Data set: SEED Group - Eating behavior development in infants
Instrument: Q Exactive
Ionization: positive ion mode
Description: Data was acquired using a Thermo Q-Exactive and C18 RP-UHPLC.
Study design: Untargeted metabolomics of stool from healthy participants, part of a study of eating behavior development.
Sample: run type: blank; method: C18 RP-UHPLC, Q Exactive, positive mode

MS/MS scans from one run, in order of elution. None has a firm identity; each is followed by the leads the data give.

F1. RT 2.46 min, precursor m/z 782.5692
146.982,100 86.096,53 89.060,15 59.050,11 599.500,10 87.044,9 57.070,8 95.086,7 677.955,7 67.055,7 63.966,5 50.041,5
Probably PC 34:1, C42H82NO8P, as [M+Na]+.

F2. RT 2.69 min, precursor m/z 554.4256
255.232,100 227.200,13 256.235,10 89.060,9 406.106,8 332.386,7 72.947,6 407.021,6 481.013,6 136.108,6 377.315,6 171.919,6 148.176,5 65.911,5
Fragments with one fitting formula: 89.060 C4H9O2+. Tentative formulas, best first: C28H60NO9+ (43% of fragment height).

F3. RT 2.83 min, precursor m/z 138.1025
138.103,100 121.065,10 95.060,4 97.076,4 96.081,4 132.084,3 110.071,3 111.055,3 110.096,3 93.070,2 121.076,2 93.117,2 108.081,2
Mass differences fit NH3 to 121.076, C2H4 to 110.071. Peaks explained: 97.076 C5H9N2+, 95.060 C5H7N2+. Ion formula C7H12N3+; adduct and structure open.

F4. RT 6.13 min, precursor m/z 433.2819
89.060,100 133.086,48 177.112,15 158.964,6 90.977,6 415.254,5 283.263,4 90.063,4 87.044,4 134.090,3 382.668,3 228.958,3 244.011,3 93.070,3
Fragments with one fitting formula: 133.086 C6H13O3+, 89.060 C4H9O2+. Commonly read as 133.086 (polyethylene glycol unit), 89.060 (polyethylene glycol unit), though other structures fit.

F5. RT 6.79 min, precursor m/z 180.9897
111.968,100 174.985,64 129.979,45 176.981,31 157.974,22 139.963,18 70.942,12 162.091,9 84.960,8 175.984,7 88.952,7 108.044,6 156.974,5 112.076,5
Reads as inorganic or metal-containing ion.

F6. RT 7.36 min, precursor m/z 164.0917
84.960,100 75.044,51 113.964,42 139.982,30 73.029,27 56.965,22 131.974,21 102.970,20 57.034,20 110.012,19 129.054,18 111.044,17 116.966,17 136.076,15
Mass differences fit H2O + NH3 to 129.054, C3H9NO2 to 73.029. Ion formula probably C6H14NO4+. Much of the strong signal is not assigned to this ion.

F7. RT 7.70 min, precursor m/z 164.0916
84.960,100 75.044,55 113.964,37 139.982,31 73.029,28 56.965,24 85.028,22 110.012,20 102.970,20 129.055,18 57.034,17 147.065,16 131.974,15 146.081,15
Mass differences fit NH3 to 147.065, H2O to 146.081, H2O + NH3 to 129.055, C3H9NO2 to 73.029. Main product ions: 75.044 C3H7O2+, 73.029 C3H5O2+. Ion formula probably C6H14NO4+.

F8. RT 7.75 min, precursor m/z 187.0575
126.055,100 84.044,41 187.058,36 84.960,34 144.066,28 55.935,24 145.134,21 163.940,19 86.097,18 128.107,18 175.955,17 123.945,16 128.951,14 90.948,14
Fragments with one fitting formula: 84.044 C4H6NO+. Commonly read as 84.044 (glutamate or glutamine fragment), though other structures fit.

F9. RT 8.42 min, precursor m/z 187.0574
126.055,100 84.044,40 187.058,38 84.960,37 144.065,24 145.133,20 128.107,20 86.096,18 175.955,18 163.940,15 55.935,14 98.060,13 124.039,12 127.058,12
Fragments with one fitting formula: 84.044 C4H6NO+. Commonly read as 84.044 (glutamate or glutamine fragment), though other structures fit.

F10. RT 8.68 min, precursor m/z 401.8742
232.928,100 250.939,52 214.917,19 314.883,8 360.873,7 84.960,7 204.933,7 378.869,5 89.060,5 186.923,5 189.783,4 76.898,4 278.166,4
Reads as inorganic or metal-containing ion.

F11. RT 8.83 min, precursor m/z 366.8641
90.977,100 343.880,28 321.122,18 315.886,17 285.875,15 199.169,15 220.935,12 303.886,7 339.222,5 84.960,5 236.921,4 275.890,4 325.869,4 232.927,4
Reads as inorganic or metal-containing ion.

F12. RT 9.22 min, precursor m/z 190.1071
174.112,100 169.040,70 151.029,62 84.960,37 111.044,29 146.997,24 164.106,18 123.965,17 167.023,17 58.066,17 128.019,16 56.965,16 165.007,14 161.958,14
Mass differences fit C5H8O4 to 58.066. Ion formula probably C8H16NO4+. Much of the strong signal is not assigned to this ion.

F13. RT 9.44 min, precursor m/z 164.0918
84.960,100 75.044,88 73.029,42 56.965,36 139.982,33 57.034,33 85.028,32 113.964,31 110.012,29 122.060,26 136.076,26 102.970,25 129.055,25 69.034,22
Mass differences fit H2O + NH3 to 129.055, C3H9NO2 to 73.029. Main product ions: 85.028 C4H5O2+, 75.044 C3H7O2+, 73.029 C3H5O2+, 57.034 C3H5O+. Ion formula probably C6H14NO4+.
